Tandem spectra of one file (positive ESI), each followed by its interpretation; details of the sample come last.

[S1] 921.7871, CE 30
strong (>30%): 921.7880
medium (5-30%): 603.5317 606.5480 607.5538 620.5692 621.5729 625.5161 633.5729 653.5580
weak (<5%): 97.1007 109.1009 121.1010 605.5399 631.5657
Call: Tentative composition C58H106NaO6+. Another ion of the same compound would help confirm this. The spectrum may be mixed. RT = 21.4 min

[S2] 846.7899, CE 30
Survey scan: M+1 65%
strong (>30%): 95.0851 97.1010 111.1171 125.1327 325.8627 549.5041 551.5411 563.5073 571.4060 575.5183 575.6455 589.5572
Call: Tentative composition C54H104NO5+. This scan alone may not settle the call. RT = 21.4 min

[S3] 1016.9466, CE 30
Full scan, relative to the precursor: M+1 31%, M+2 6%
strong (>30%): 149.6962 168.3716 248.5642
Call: Tentative composition C65H124NO6+. What was isolated is the M+2 isotope of that ion. RT = 21.4 min

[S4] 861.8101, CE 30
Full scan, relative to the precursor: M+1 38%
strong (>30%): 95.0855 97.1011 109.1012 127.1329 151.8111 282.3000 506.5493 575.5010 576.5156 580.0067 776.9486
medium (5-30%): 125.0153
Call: Tentative composition C55H106NO5+. What was isolated is the M+1 isotope of that ion. RT = 21.3 min

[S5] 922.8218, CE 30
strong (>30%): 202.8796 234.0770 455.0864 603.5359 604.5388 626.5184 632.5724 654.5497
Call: Tentative composition C58H109NNaO5+. Another ion of the same compound would help confirm this. The spectrum may be mixed. RT = 21.4 min

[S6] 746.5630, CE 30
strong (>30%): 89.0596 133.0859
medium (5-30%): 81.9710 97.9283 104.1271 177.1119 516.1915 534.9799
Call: [M+NH4]+ of C37H76O13; a weak lead is CCCCCCCCCCCCCOCCOCCOCCOCCOCCOCCOCCOCCOCCOCCOCCOCCO or something close to it. Likely class: Organooxygen compounds. (p = 0.51). RT = 21.4 min.
Peaks:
- 177.1119 = C8H17O4+
- 133.0859 = C6H13O3+
- 89.0596 = C4H9O2+
Chance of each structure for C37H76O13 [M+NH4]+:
- CCCCCCCCCCCCCOCCOCCOCCOCCOCCOCCOCCOCCOCCOCCOCCOCCO, p=0.30
- CC(C)CCCCCCCCCCOCCOCCOCCOCCOCCOCCOCCOCCOCCOCCOCCOCCO, p=0.03
- not listed, p=0.67

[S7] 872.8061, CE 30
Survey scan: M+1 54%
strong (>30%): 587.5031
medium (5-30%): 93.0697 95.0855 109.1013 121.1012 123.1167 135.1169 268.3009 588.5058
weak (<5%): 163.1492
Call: Likely formula C56H102O5 ([M+NH4]+, ion C56H106NO5+). Likely class: Glycerolipids. (p = 0.94). RT = 21.4 min.
Peaks:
- 587.5031 = C38H67O4+
- 135.1169 = C10H15+
- 123.1167 = C9H15+
- 121.1012 = C9H13+
- 109.1013 = C8H13+
- 95.0855 = C7H11+
- 93.0697 = C7H9+

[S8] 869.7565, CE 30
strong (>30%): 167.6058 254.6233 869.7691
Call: Ion formula C54H102NaO6+; adduct and structure open. Another ion of the same compound would help confirm this. Much of the strong signal is not assigned to this ion. The spectrum may be mixed. RT = 21.4 min

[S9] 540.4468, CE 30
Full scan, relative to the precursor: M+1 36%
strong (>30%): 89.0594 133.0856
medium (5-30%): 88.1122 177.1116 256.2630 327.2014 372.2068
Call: [M+NH4]+ of C28H58O8; a weak lead is CCCCCCCCCCCCCCOCCOCCOCCOCCOCCOCCOCCO or something close to it. Likely class: Organooxygen compounds. (p = 0.59). RT = 21.3 min.
Peaks:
- 327.2014 = C14H31O8+
- 256.2630 = C16H34NO+
Chance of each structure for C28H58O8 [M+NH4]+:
- CCCCCCCCCCCCCCOCCOCCOCCOCCOCCOCCOCCO, p=0.59
- not listed, p=0.41

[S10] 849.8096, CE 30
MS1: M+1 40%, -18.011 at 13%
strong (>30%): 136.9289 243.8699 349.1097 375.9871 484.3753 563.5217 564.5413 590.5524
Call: Tentative composition C54H106NO5+. What was isolated is the M+1 isotope of that ion. RT = 21.4 min

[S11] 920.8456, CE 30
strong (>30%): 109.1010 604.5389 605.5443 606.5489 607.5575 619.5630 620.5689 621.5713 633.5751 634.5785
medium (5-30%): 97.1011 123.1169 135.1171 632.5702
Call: Low-mass fragments fit 135.1171 C10H15+, 123.1169 C9H15+, 109.1010 C8H13+, 97.1011 C7H13+. No formula scored well. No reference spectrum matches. RT = 21.4 min

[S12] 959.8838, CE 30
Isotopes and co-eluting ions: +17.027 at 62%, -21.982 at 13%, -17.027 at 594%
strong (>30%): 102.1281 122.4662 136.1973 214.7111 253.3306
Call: Ion formula C61H116NO6+; adduct and structure open. What was isolated is the M+1 isotope of that ion. RT = 21.4 min

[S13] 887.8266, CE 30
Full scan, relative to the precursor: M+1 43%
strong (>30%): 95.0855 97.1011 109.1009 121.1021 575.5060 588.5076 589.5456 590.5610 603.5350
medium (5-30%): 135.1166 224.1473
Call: Tentative composition C57H108NO5+. RT = 21.3 min

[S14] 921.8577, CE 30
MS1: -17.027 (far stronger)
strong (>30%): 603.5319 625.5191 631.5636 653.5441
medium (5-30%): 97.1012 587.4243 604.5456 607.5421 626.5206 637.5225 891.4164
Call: Ion formula C57H113N2O6+; adduct and structure open. Another ion of the same compound would help confirm this. RT = 21.3 min

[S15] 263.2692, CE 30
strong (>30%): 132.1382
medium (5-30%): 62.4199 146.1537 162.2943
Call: Tentative composition C14H35N2O2+. This scan alone may not settle the call. (p = 0.79). RT = 21.4 min.
Peaks:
- 146.1537 = C8H20NO+
- 132.1382 = C7H18NO+

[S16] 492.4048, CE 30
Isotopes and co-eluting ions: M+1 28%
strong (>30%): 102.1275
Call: Tentative composition C30H54NO4+. (p = 0.72). RT = 21.4 min.
Peaks:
- 102.1275 = C6H16N+

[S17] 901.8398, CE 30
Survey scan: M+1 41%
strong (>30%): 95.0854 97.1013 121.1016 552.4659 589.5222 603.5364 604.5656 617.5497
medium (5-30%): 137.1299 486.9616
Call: Tentative composition C58H110NO5+. Likely class: Glycerolipids. What was isolated is the M+1 isotope of that ion. (p = 0.78). RT = 21.4 min

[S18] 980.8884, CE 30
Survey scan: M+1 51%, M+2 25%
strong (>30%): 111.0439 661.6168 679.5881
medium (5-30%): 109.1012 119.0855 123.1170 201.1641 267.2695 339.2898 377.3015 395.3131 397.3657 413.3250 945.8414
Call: [M+NH4]+ of C60H114O8; a weak lead is CCCCCCCCCCCCCCCCCC(=O)OCC(O)C1OCC(OC(=O)CCCCCCCCCCCCCCCCC)C1OC(=O)CCCCCCCCCCCCCCCCC or something close to it. Likely class: Carboxylic acids and derivatives. This scan alone may not settle the call. (p = 0.52). RT = 21.3 min.
Peaks:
- 679.5881 = C42H79O6+
- 413.3250 = C24H45O5+
- 339.2898 = C21H39O3+
- 201.1641 = C15H21+
- 123.1170 = C9H15+
- 119.0855 = C9H11+
- 111.0439 = C6H7O2+
- 109.1012 = C8H13+
Chance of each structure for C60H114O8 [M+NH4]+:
- Sorbitan tristearate, CCCCCCCCCCCCCCCCCC(=O)OCC(OC(=O)CCCCCCCCCCCCCCCCC)C1OCC(O)C1OC(=O)CCCCCCCCCCCCCCCCC, p=0.30
- CCCCCCCCCCCCCCCCCC(=O)OC(CO)C1OCC(OC(=O)CCCCCCCCCCCCCCCCC)C1OC(=O)CCCCCCCCCCCCCCCCC, p=0.05
- CCCCCCCCCCCCCCCCCC(=O)OCC(O)C1OCC(OC(=O)CCCCCCCCCCCCCCCCC)C1OC(=O)CCCCCCCCCCCCCCCCC, p=0.03
- CCCCCCCCCCCCCCCCCC(=O)OCC(OC(=O)CCCCCCCCCCCCCCCCC)C1OCC(OC(=O)CCCCCCCCCCCCCCCCC)C1O, p=0.03
- not listed, p=0.59

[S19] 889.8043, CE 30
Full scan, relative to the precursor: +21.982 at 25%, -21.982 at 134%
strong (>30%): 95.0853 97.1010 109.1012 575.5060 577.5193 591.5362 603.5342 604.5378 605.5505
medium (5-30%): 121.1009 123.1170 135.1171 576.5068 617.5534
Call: Tentative composition C56H106NO6+. RT = 21.4 min

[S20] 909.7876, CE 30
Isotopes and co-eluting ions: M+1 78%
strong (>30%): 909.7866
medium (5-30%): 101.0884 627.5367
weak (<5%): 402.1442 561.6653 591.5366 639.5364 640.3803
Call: Tentative composition C57H106NaO6+. This scan alone may not settle the call. RT = 21.4 min

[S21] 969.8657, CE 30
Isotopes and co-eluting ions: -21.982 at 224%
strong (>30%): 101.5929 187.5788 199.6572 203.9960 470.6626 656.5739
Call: Tentative composition C62H114NO6+. What was isolated is the M+1 isotope of that ion. RT = 21.3 min

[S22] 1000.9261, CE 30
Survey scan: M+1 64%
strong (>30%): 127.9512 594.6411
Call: Tentative composition C64H122NO6+. This scan alone may not settle the call. Much of the strong signal is not assigned to this ion. RT = 21.4 min

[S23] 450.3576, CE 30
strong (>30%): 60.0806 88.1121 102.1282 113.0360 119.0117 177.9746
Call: Tentative composition C27H48NO4+. (p = 0.53) The spectrum may be mixed. RT = 21.4 min.
Peaks:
- 102.1282 = C6H16N+
- 88.1121 = C5H14N+
- 60.0806 = C3H10N+

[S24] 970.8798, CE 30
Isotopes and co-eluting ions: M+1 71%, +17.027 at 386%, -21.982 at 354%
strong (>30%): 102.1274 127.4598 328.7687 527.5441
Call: Ion formula C62H116NO6+; adduct and structure open. Much of the strong signal is not assigned to this ion. RT = 21.3 min

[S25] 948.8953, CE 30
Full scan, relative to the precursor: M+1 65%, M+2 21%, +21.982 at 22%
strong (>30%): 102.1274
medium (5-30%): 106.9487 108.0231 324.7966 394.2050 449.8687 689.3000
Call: Tentative composition C60H118NO6+. (p = 0.78). RT = 21.4 min

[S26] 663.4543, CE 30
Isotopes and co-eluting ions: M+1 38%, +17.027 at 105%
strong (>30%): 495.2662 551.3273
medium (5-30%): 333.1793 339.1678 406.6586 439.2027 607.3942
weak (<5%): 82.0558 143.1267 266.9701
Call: Likely Tris(2,4-di-tert-butylphenyl)phosphate, CC(C)(C)c1ccc(OP(=O)(Oc2ccc(C(C)(C)C)cc2C(C)(C)C)Oc2ccc(C(C)(C)C)cc2C(C)(C)C)c(C(C)(C)C)c1 (C42H63O4P, [M+H]+). Likely class: Organic phosphoric acids and derivatives. (p = 0.79). RT = 21.3 min.
Peaks:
- 551.3273 = C34H48O4P+
- 495.2662 = C30H40O4P+
- 439.2027 = C26H32O4P+
Chance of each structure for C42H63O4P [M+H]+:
- Tris(2,4-di-tert-butylphenyl)phosphate, CC(C)(C)c1ccc(OP(=O)(Oc2ccc(C(C)(C)C)cc2C(C)(C)C)Oc2ccc(C(C)(C)C)cc2C(C)(C)C)c(C(C)(C)C)c1, p=0.79
- tris(3,5-ditert-butylphenyl) phosphate, CC(C)(C)c1cc(OP(=O)(Oc2cc(C(C)(C)C)cc(C(C)(C)C)c2)Oc2cc(C(C)(C)C)cc(C(C)(C)C)c2)cc(C(C)(C)C)c1, p=0.04
- not listed, p=0.17

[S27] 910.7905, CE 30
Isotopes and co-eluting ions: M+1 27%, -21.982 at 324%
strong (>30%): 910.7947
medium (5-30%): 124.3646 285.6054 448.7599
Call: Tentative composition C57H106NaO6+. What was isolated is the M+1 isotope of that ion. RT = 21.3 min

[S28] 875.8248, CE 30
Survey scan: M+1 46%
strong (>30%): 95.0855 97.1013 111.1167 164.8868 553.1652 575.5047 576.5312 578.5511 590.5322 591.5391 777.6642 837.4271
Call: Tentative composition C56H108NO5+. What was isolated is the M+1 isotope of that ion. RT = 21.4 min

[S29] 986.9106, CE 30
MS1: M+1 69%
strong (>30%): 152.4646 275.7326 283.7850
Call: Tentative composition C63H120NO6+. This scan alone may not settle the call. RT = 21.3 min

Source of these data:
Species: Caenorhabditis elegans
Mass spectrometer: Thermo Orbitrap ID-X Tribrid
Genotype: osm-8(dr170) mutant
Material: whole worms (day 1 adults)
Medium: NGM plates with OP50, 51 mM NaCl
Method: positive mode lipidomics, C18
Time: day 1 adult
This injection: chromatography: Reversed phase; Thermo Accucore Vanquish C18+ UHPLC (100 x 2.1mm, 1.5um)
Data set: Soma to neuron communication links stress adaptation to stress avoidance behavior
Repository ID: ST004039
